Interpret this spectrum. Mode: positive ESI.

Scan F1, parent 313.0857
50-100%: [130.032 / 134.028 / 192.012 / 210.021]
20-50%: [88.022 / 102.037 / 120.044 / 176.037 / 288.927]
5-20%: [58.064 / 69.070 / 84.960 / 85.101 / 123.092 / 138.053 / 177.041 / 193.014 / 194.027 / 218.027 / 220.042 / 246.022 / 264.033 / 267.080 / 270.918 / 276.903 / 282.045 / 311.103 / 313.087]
Neutral losses: CH5N to 282.045. Low-mass fragments fit 123.092 C7H11N2+, 85.101 C6H13+, 69.070 C5H9+. RT 7.2 min.

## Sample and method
Sample origin: Pseudomonas aeruginosa
Mass spectrometer: maXis
Study design: Paired omics dataset of Pseudomonas, Streptomyces and Nocardia strains grown in different media, with medium controls and blanks. Metabolites were profiled by LC-MS for molecular networking.
Preparation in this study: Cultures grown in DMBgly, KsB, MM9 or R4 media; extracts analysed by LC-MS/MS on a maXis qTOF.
Medium: DMBgly
Strain: TUEPA
Project: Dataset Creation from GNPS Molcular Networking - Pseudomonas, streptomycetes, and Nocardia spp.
